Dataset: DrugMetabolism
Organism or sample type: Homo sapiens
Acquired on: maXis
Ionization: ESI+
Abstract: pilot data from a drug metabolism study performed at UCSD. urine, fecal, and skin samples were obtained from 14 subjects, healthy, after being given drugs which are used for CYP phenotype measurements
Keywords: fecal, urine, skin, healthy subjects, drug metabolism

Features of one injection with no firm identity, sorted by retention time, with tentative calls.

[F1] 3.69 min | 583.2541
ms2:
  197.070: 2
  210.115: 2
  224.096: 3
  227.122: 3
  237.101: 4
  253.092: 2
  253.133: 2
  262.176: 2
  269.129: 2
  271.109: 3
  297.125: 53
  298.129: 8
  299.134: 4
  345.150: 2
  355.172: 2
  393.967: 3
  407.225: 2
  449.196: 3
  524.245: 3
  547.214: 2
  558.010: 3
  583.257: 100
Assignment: Ion formula probably C33H35N4O6+. (p = 0.77).
Ranked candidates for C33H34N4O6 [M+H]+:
- C=CC1=C(C)C(=O)NC1=Cc1[nH]c(Cc2[nH]c3c(c2CCC(=O)O)C(C)C2=C(C=C)C(=O)NC2=C3)c(CCC(=O)O)c1C (20%)
- COc1cn2c(c(Cc3c4n(cc(OC)c3=O)-c3c(ccnc3CC(C)C)C4O)c1=O)C(=O)c1ccnc(CC(C)C)c1-2 (in silico) (6%)
- none of these (74%)
Peak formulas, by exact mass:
- 583.257: precursor
- 299.134: C12H19N4O5+
- 253.133: C16H17N2O+
- 237.101: C15H13N2O+
- 227.122: C7H19N2O6+

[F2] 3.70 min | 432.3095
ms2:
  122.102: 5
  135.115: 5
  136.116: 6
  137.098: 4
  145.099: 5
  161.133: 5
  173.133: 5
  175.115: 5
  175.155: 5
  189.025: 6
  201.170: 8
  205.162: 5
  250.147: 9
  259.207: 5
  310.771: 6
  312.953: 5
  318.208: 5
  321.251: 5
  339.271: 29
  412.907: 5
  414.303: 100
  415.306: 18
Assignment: Composition C26H42NO4+; not identified further.

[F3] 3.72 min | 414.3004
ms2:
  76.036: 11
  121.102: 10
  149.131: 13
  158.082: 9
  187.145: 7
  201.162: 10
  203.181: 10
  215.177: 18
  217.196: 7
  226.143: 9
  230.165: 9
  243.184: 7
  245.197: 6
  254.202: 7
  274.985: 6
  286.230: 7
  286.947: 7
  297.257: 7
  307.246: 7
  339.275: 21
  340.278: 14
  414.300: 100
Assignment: Ion formula probably C26H40NO3+. This scan alone may not settle the call. (p = 0.81).
Ranked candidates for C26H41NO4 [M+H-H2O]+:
- CC(CCC(=O)NCC(=O)O)C1CCC2C3CC=C4CC(O)CCC4(C)C3CCC12C (28%)
- none of these (72%)
Peak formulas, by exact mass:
- 414.300: precursor
- 297.257: C22H33+
- 226.143: C12H20NO3+
- 217.196: C16H25+
- 215.177: C16H23+
- 201.162: C15H21+
- 149.131: C11H17+
- 121.102: C9H13+

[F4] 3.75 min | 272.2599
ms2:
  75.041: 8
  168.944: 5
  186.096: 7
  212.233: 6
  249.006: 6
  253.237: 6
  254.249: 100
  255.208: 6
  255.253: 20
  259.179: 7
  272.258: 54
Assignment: Ion formula probably C16H34NO2+. (p = 0.72).
Ranked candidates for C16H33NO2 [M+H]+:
- 3-dehydrohexadecasphinganine, CCCCCCCCCCCCCC(=O)C(N)CO (16%)
- none of these (84%)
Peak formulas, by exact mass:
- 272.258: precursor
- 254.249: C16H32NO+ loss of H2O

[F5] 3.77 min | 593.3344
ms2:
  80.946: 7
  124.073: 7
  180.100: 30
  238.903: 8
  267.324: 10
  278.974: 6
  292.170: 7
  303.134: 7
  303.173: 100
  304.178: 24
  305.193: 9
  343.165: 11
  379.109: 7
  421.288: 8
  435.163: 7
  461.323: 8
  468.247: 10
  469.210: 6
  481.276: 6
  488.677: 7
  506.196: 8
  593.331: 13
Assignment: Likely formula C33H44N4O6 ([M+H]+, ion C33H45N4O6+). Likely class: Tetrapyrroles and derivatives. (p = 0.89).
Ranked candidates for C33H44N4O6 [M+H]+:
- Urobilinogen, CCC1=C(C)C(Cc2[nH]c(Cc3[nH]c(CC4NC(=O)C(C)=C4CC)c(C)c3CCC(=O)O)c(CCC(=O)O)c2C)NC1=O (47%)
- C=CC1=C(O)NC(Cc2[nH]c(Cc3[nH]c(C=C4NC(=O)C(C)C4CC)c(C)c3CCC(=O)O)c(CCC(=O)O)c2C)C1C (3%)
- none of these (50%)
Peak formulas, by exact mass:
- 593.331: precursor
- 481.276: C27H37N4O4+
- 469.210: C24H29N4O6+
- 435.163: C23H23N4O5+
- 303.173: C22H23O+
- 292.170: C20H22NO+

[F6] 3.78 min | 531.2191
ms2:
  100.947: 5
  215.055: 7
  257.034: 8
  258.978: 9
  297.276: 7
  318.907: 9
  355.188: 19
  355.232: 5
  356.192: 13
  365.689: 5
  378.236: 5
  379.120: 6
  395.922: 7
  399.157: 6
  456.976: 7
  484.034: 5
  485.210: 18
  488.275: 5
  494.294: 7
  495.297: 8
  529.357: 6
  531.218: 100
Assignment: Ion formula probably C26H36NaO10+.

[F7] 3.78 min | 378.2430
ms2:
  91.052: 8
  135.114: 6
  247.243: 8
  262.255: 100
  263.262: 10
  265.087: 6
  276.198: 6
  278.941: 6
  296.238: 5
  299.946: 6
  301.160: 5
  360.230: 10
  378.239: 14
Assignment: Composition C18H37NO5P+; not identified further. Some main peaks are unassigned, so the spectrum may be mixed.

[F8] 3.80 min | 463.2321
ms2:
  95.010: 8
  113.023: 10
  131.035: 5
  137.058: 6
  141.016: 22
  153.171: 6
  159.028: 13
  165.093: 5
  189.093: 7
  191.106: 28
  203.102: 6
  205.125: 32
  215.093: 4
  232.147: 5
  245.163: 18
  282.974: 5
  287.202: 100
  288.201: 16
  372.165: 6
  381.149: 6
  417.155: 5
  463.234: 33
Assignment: Ion formula probably C25H35O8+. This scan alone may not settle the call. (p = 0.73).
Peak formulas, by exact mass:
- 463.234: precursor
- 381.149: C19H25O8+ loss of C6H10
- 287.202: C19H27O2+
- 191.106: C12H15O2+
- 159.028: C6H7O5+
- 141.016: C6H5O4+
- 137.058: C8H9O2+
- 131.035: C5H7O4+
- 113.023: C5H5O3+

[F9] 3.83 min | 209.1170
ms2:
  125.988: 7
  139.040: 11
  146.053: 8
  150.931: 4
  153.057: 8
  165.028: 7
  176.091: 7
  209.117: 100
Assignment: Likely formula C12H16O3 ([M+H]+, ion C12H17O3+).

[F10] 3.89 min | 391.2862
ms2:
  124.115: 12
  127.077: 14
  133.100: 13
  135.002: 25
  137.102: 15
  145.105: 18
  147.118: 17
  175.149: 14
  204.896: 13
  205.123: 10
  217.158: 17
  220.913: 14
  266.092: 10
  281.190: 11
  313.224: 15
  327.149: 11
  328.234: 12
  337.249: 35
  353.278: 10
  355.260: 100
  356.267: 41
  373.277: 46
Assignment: Composition C24H39O4+; not identified further.

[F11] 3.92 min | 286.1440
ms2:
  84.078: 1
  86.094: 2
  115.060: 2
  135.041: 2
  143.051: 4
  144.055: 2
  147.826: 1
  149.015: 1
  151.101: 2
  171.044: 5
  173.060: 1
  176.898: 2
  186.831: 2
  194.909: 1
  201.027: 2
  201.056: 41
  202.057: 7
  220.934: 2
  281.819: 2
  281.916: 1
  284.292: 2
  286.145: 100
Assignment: Composition C17H20NO3+; not identified further. This scan alone may not settle the call.

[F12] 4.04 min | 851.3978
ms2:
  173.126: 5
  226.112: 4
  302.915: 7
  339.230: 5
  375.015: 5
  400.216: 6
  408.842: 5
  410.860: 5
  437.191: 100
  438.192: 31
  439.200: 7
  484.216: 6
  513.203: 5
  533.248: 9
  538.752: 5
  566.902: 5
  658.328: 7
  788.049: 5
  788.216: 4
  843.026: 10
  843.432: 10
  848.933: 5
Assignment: Ion formula probably C48H60NaO12+. This scan alone may not settle the call. (p = 0.77)

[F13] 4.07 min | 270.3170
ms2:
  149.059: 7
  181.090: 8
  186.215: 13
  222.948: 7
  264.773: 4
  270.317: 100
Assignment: Composition C18H40N+; not identified further. This scan alone may not settle the call.

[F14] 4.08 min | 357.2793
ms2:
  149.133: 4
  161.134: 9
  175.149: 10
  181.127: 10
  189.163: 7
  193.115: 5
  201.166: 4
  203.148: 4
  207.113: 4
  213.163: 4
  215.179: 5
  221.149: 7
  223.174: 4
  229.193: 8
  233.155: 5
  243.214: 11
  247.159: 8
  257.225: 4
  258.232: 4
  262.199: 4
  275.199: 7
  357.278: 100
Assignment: Ion formula probably C24H37O2+.

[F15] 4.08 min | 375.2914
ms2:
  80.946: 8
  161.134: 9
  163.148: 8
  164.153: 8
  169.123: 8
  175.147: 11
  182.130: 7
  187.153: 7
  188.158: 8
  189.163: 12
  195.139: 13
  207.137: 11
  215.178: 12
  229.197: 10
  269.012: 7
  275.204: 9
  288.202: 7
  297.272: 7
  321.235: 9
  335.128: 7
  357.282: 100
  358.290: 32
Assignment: Ion formula probably C24H39O3+.

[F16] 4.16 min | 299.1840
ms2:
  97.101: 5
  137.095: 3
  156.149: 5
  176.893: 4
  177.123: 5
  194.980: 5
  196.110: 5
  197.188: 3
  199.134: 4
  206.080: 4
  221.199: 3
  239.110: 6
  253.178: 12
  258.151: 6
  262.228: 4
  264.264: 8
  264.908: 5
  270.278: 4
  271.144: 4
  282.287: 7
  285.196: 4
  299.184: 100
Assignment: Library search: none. Formula: undetermined. Precursor loses CH2O2 to 253.178. Fragments with one fitting formula: 97.101 C7H13+.

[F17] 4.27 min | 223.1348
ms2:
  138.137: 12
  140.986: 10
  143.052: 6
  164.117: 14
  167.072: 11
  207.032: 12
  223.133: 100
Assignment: Composition C13H19O3+; not identified further. Possibly formed in the source.

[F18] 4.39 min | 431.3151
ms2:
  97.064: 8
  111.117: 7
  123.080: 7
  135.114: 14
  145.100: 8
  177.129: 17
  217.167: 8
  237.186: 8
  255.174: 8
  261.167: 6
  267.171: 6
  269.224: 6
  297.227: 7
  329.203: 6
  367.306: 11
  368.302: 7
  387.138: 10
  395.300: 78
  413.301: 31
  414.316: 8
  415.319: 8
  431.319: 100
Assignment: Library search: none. Formula: undetermined. Precursor loses H2O to 413.301. Fragments with one fitting formula: 111.117 C8H15+.

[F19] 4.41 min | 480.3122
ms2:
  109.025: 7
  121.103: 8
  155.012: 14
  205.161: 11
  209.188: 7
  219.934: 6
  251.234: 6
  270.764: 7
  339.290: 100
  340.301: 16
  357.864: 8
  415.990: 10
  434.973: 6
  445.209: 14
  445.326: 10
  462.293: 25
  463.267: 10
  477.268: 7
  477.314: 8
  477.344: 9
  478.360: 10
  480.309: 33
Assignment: A weak lead: LPE 18:1, C23H46NO7P, [M+H]+. (p = 0.59).
Peak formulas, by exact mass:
- 480.309: precursor
- 462.293: C23H45NO6P+ loss of H2O
- 339.290: C21H39O3+
- 251.234: C17H31O+
- 209.188: C14H25O+

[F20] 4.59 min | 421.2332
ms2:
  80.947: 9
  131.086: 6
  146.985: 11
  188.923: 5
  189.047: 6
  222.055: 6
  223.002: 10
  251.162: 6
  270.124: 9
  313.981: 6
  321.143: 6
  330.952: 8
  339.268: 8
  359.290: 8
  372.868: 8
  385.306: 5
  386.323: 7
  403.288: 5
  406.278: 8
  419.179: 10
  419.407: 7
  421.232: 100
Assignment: Ion formula probably C18H39NaO7P+. This scan alone may not settle the call.

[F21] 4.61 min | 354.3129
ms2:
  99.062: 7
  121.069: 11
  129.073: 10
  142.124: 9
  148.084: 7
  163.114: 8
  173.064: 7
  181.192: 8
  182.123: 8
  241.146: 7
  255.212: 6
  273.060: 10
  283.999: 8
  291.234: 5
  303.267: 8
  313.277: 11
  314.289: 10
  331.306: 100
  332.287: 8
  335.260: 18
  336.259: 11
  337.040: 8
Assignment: Ion formula probably C23H41NNa+. This ion alone may not settle the call. Some main peaks are unassigned, so the spectrum may be mixed.

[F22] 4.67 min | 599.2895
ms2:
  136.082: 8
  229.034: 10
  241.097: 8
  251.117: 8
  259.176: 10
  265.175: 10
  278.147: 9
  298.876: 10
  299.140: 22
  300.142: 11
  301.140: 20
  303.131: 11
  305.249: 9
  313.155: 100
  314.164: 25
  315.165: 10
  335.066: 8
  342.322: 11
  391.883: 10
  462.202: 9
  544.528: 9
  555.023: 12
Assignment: Likely formula C34H38N4O6 ([M+H]+, ion C34H39N4O6+). This scan alone may not settle the call. (p = 0.82).
Ranked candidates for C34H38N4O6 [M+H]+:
- C=CC1=C(C)C(=O)NC1=Cc1[nH]c(C(C)c2[nH]c(C=C3NC(=O)C(C)=C3C=C)c(C)c2CCC(=O)O)c(CCC(=O)O)c1C (6%)
- C=CC1=C(C)C(=Cc2[nH]c(Cc3[nH]c(C=C4NC(=O)C(C)=C4C=C)c(C)c3CCC(=O)O)c(CCC(=O)OC)c2C)NC1=O (4%)
- C=CC1=C(C)C(=Cc2[nH]c(Cc3[nH]c(C=C4NC(=O)C(C)=C4C=C)c(C)c3CCC(=O)OC)c(CCC(=O)O)c2C)NC1=O (4%)
- C=CC1=C(C)C(=O)NC1=Cc1[nH]c(Cc2[nH]c(C=C3NC(=O)C(C)=C3C=C)c(C)c2CCC(=O)OC)c(CCC(=O)O)c1C (3%)
- none of these (83%)
Peak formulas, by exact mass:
- 314.164: C21H20N3+
- 300.142: C14H22NO6+
- 278.147: C14H20N3O3+
- 265.175: C11H25N2O5+
- 259.176: C11H23N4O3+
- 251.117: C16H15N2O+
- 241.097: C14H13N2O2+
